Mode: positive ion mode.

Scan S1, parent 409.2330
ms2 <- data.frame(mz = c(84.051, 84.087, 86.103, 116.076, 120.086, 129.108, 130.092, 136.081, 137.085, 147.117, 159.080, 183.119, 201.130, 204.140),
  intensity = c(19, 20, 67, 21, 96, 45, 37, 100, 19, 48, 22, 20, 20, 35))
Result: No annotation. Eluted at 2.6 min.

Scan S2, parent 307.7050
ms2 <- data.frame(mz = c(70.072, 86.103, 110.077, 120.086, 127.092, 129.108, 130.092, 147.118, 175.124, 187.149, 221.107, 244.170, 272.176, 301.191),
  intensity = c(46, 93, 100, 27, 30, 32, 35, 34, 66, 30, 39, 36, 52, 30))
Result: No annotation. Eluted at 2.9 min.

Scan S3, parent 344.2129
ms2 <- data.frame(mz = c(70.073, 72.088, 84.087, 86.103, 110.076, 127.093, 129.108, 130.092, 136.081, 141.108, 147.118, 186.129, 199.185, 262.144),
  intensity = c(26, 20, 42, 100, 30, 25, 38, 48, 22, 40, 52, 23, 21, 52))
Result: Low-mass fragments fit 147.118 C11H15+. Eluted at 2.9 min.

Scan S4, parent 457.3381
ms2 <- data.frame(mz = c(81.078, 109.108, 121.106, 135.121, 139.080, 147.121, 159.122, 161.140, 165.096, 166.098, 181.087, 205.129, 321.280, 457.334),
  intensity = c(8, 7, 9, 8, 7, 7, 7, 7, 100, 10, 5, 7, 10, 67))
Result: Ion formula probably C29H45O4+. A better scan would help confirm this. Much of the strong signal is not assigned to this ion. Eluted at 7.6 min.

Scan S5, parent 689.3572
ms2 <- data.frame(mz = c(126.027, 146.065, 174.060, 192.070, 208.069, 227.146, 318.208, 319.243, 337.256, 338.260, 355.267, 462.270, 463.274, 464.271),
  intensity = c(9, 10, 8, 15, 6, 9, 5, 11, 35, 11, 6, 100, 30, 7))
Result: Ion formula probably C36H53N2O9S+. Estimated probability 0.53. Eluted at 5.4 min.
Peaks:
m/z 146.065 C6H12NOS+
m/z 174.060 C7H12NO2S+
m/z 192.070 C7H14NO3S+
m/z 318.208 C19H28NO3+
Candidates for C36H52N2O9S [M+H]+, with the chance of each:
0.16 CC(CCC(=O)NCCS(=O)(=O)O)C1CCC2C3C(O)CC4CC(OC(=O)CC5C(=O)Nc6ccccc65)CCC4(C)C3CC(O)C12C (in silico)
0.84 not listed

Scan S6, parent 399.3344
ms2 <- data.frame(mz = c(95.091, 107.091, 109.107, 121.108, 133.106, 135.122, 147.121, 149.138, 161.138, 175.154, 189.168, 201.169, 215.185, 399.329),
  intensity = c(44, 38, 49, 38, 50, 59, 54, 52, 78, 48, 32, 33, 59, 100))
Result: Not annotated. Eluted at 7.1 min.

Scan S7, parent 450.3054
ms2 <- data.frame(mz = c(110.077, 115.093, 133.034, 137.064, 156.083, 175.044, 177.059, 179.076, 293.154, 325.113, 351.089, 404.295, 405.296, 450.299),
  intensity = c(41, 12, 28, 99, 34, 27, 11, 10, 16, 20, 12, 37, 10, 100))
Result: Low-mass fragments fit 156.083 C11H10N+. Eluted at 4.5 min.

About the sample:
Organism: Mus musculus
Instrument: impact
Time: day 24 post-infection
Treatment: uninfected control
Extract: 50% methanol
Infection phase: post
Health: healthy
Latitude and longitude as deposited: 32.84 N, 117.26 W
Method: LC-MS C18 positive ESI, maXis Impact
Material: feces
Repository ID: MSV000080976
